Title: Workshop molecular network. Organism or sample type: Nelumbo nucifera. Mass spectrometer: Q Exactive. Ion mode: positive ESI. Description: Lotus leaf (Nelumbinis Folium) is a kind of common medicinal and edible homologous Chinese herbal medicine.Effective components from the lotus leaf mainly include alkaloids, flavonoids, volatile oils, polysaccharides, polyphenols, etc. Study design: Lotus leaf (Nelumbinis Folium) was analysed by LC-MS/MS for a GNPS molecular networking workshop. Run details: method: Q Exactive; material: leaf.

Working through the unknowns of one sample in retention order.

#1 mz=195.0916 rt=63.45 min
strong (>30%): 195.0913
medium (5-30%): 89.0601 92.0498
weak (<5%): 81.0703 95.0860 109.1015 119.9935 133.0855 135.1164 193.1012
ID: Ion formula probably C13H11N2+.

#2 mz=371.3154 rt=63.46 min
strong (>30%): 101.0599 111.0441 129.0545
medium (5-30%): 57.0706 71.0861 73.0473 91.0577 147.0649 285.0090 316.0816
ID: Tentatively Di(2-ethylhexyl) adipate, CCCCC(CC)COC(=O)CCCCC(=O)OCC(CC)CCCC (C22H42O4, [M+H]+). Class: Fatty Acyls.
Fragment ions: 147.0649 = C6H11O4+; 129.0545 = C6H9O3+; 111.0441 = C6H7O2+; 101.0599 = C5H9O2+; 71.0861 = C5H11+; 57.0706 = C4H9+
Ranked candidates for C22H42O4 [M+H]+: 0.67 Di(2-ethylhexyl) adipate, CCCCC(CC)COC(=O)CCCCC(=O)OCC(CC)CCCC; 0.33 none of these

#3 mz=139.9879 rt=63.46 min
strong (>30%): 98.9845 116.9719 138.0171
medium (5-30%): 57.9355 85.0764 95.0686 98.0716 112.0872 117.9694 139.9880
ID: Not annotated.

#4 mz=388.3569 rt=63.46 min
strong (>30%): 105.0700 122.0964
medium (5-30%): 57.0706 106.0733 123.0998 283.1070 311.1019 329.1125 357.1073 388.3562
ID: C26H46NO+; most likely C26H45NO as [M+H]+. No structure assigned. Class: Fatty Acyls.
Fragment ions: 388.3562 = C26H46NO+ precursor; 122.0964 = C8H12N+; 105.0700 = C8H9+; 57.0706 = C4H9+
Ranked candidates for C26H45NO [M+H]+: 0.17 N-(2-phenylethyl)octadecanamide, CCCCCCCCCCCCCCCCCC(=O)NCCc1ccccc1 (in silico); 0.83 none of these

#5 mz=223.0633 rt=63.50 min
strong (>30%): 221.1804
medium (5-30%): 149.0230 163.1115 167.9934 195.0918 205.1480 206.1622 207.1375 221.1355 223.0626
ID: Unknown.

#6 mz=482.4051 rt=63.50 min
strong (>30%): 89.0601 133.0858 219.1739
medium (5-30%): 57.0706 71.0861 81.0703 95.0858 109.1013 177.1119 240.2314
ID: C25H56NO7+; most likely C25H52O7 as [M+NH4]+. No structure assigned. Class: Organooxygen compounds. A better scan would help confirm this.
Fragment ions: 219.1739 = C15H23O+; 109.1013 = C8H13+; 95.0858 = C7H11+; 81.0703 = C6H9+; 71.0861 = C5H11+; 57.0706 = C4H9+
Ranked candidates for C25H52O7 [M+NH4]+: 0.17 CCCCCCCCCCCCCOCCOCCOCCOCCOCCOCCO; 0.10 CCCCCCCCCCCC(C)OCCOCCOCCOCCOCCOCCO (in silico); 0.03 CC(C)CCCCCCCCCCOCCOCCOCCOCCOCCOCCO; 0.70 none of these

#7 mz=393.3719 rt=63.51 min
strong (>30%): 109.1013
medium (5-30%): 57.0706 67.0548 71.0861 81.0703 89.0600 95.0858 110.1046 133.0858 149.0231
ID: Ion formula probably C26H49O2+.
Fragment ions: 109.1013 = C8H13+; 95.0858 = C7H11+; 81.0703 = C6H9+; 71.0861 = C5H11+; 67.0548 = C5H7+; 57.0706 = C4H9+

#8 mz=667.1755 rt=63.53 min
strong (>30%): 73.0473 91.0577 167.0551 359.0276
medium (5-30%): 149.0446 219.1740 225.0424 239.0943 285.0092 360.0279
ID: Reads as siloxane background ion.

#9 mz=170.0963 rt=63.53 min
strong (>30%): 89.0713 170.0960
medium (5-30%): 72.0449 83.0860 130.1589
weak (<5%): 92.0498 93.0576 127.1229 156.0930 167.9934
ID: The ion is C12H12N+.

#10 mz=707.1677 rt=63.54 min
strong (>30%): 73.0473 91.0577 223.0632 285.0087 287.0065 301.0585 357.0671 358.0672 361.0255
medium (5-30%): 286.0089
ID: Unassigned.

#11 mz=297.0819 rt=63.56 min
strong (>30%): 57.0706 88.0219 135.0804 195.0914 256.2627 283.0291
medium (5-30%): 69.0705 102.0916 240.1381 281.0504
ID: Unknown.

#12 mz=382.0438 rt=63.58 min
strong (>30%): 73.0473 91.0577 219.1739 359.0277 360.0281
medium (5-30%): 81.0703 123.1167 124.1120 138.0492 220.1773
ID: Low-mass fragments fit 124.1120 C8H14N+, 123.1167 C9H15+, 81.0703 C6H9+.

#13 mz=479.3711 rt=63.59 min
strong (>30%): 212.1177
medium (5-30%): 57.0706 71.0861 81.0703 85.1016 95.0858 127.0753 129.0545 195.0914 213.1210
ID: Low-mass fragments fit 129.0545 C6H9O3+, 127.0753 C7H11O2+, 95.0858 C7H11+, 85.1016 C6H13+, 81.0703 C6H9+, 71.0861 C5H11+.

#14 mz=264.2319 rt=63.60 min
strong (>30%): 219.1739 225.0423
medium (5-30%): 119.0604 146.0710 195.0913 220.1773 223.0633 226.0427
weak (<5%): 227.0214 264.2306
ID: Ion formula probably C17H30NO+.

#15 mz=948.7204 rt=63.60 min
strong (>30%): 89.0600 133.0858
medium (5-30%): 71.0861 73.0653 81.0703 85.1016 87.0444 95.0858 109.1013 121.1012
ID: Low-mass fragments fit 133.0858 C6H13O3+, 121.1012 C9H13+, 109.1013 C8H13+, 95.0858 C7H11+, 89.0600 C4H9O2+, 87.0444 C4H7O2+, 85.1016 C6H13+, 81.0703 C6H9+, 73.0653 C4H9O+, 71.0861 C5H11+.

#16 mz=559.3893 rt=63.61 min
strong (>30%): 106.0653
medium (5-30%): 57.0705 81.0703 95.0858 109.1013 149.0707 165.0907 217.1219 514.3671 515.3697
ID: Low-mass fragments fit 149.0707 C8H9N2O+, 109.1013 C8H13+, 106.0653 C7H8N+, 95.0858 C7H11+, 81.0703 C6H9+. Candidate ion formulas, none certain: C36H51N2O3+, score 0.30.

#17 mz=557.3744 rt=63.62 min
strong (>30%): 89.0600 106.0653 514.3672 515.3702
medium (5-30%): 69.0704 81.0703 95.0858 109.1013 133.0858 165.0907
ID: Low-mass fragments fit 133.0858 C6H13O3+, 109.1013 C8H13+, 106.0653 C7H8N+, 95.0858 C7H11+, 89.0600 C4H9O2+, 81.0703 C6H9+, 69.0704 C5H9+.

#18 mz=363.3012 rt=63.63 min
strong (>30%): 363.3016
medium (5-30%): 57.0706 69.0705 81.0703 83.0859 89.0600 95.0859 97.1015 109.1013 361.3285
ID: Low-mass fragments fit 109.1013 C8H13+, 97.1015 C7H13+, 95.0859 C7H11+, 89.0600 C4H9O2+, 83.0859 C6H11+, 81.0703 C6H9+, 69.0705 C5H9+.

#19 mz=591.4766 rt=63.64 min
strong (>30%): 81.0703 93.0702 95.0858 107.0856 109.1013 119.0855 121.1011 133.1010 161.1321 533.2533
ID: Low-mass fragments fit 133.1010 C10H13+, 121.1011 C9H13+, 119.0855 C9H11+, 109.1013 C8H13+, 107.0856 C8H11+, 95.0858 C7H11+, 93.0702 C7H9+, 81.0703 C6H9+.

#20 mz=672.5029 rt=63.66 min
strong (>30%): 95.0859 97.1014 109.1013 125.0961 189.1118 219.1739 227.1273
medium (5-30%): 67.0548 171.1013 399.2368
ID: Ion formula probably C37H70NO9+.
Fragment ions: 227.1273 = C12H19O4+; 219.1739 = C15H23O+; 189.1118 = C9H17O4+; 171.1013 = C9H15O3+; 125.0961 = C8H13O+; 109.1013 = C8H13+; 97.1014 = C7H13+; 95.0859 = C7H11+; 67.0548 = C5H7+

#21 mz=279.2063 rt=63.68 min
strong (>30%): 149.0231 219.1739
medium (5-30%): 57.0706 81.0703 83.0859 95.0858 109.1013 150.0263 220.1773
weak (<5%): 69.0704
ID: Ion formula probably C16H27N2O2+.
Fragment ions: 219.1739 = C15H23O+ (loss of CH4N2O); 109.1013 = C8H13+ (loss of C8H14N2O2); 95.0858 = C7H11+ (loss of C9H16N2O2); 83.0859 = C6H11+ (loss of C10H16N2O2); 81.0703 = C6H9+ (loss of C10H18N2O2); 69.0704 = C5H9+; 57.0706 = C4H9+
Ranked candidates for C16H26N2O2 [M+H]+: 0.13 (3,5-ditert-butyl-4-hydroxyphenyl)methylurea, CC(C)(C)c1cc(CNC(N)=O)cc(C(C)(C)C)c1O; 0.09 CN(Cc1cc(C(C)(C)C)c(O)c(C(C)(C)C)c1)N=O (in silico); 0.78 none of these

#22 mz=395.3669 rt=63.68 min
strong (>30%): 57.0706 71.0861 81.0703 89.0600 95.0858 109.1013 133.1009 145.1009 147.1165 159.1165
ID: C29H47+; most likely C29H50O2 as [M+H-2H2O]+. No structure assigned. Class: Steroids and steroid derivatives.
Fragment ions: 159.1165 = C12H15+; 147.1165 = C11H15+; 145.1009 = C11H13+; 133.1009 = C10H13+; 109.1013 = C8H13+; 95.0858 = C7H11+; 81.0703 = C6H9+; 71.0861 = C5H11+; 57.0706 = C4H9+

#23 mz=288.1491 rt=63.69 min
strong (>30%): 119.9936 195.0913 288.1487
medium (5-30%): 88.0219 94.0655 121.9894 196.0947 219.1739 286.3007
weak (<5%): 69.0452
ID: Tentatively Triphenylguanidine, c1ccc(N=C(Nc2ccccc2)Nc2ccccc2)cc1 or a related isomer (C19H17N3, [M+H]+).

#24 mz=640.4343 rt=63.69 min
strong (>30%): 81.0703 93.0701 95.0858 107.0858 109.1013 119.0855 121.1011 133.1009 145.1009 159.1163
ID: Ion formula probably C42H58NO4+.
Fragment ions: 159.1163 = C12H15+; 145.1009 = C11H13+; 133.1009 = C10H13+; 121.1011 = C9H13+; 119.0855 = C9H11+; 109.1013 = C8H13+; 107.0858 = C8H11+; 95.0858 = C7H11+; 93.0701 = C7H9+; 81.0703 = C6H9+

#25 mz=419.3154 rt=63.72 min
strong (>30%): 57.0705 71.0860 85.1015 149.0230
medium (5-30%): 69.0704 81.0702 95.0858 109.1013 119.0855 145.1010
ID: Tentatively Diisononyl phthalate, CC(C)CCCCCCOC(=O)c1ccccc1C(=O)OCCCCCCC(C)C or a related isomer (C26H42O4, [M+H]+). Class: Benzene and substituted derivatives.
Fragment ions: 149.0230 = C8H5O3+; 145.1010 = C11H13+; 119.0855 = C9H11+; 109.1013 = C8H13+; 95.0858 = C7H11+; 85.1015 = C6H13+; 81.0702 = C6H9+; 71.0860 = C5H11+; 69.0704 = C5H9+; 57.0705 = C4H9+
Ranked candidates for C26H42O4 [M+H]+: 0.60 Diisononyl phthalate, CC(C)CCCCCCOC(=O)c1ccccc1C(=O)OCCCCCCC(C)C; 0.04 Bis(3,5,5-trimethylhexyl) phthalate, CC(CCOC(=O)c1ccccc1C(=O)OCCC(C)CC(C)(C)C)CC(C)(C)C; 0.36 none of these

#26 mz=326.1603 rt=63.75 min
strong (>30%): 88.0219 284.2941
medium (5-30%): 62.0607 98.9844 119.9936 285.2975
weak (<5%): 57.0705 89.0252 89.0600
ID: C17H28NOS2+; most likely C17H27NOS2 as [M+H]+. No structure assigned.
Fragment ions: 119.9936 = C3H6NS2+; 88.0219 = C3H6NS+; 62.0607 = C2H8NO+; 57.0705 = C4H9+
Ranked candidates for C17H27NOS2 [M+H]+: 0.59 CN(C)C(=S)Sc1cc(C(C)(C)C)c(O)c(C(C)(C)C)c1; 0.41 none of these

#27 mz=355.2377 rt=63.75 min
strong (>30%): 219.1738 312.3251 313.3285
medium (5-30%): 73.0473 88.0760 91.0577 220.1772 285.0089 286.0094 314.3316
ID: The ion is C22H31N2O2+. Much of the strong signal is not assigned to this ion.

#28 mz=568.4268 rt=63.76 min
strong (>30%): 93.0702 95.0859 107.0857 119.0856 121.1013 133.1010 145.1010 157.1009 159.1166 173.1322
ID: Low-mass fragments fit 173.1322 C13H17+, 159.1166 C12H15+, 157.1009 C12H13+, 145.1010 C11H13+, 133.1010 C10H13+, 121.1013 C9H13+, 119.0856 C9H11+, 107.0857 C8H11+, 95.0859 C7H11+, 93.0702 C7H9+. Candidate ion formulas, none certain: C38H54N3O+, score 0.09.

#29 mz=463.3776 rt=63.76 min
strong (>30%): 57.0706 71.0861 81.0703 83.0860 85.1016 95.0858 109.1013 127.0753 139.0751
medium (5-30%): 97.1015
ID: C29H51O4+; most likely C29H50O4 as [M+H]+. No structure assigned.
Fragment ions: 139.0751 = C8H11O2+; 127.0753 = C7H11O2+; 109.1013 = C8H13+; 97.1015 = C7H13+; 95.0858 = C7H11+; 85.1016 = C6H13+; 83.0860 = C6H11+; 81.0703 = C6H9+; 71.0861 = C5H11+; 57.0706 = C4H9+
Ranked candidates for C29H50O4 [M+H]+: 0.08 CC1=C(CCC(C)(O)CCCC(C)CCCC(C)CCCC(C)C)C(=O)C2(C)OC2(C)C1=O; 0.06 CC1=C2CCC(C)(CCCC(C)CCCC(C)CCCC(C)C)OC23OC3(C)C(C)(O)C1=O; 0.05 CC1=C(C)C(=O)C2(CCC(C)(O)CCCC(C)CCCC(C)CCCC(C)C)OC2(C)C1=O; 0.04 Alpha-Tocospiro A, CC(=O)C1(O)C(C)=C(C)C(=O)C12CCC(C)(CCCC(C)CCCC(C)CCCC(C)C)O2; 0.77 none of these

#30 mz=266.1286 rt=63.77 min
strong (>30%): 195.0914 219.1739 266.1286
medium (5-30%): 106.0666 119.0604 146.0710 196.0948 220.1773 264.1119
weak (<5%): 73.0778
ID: Low-mass fragments fit 146.0710 C8H8N3+, 119.0604 C7H7N2+.
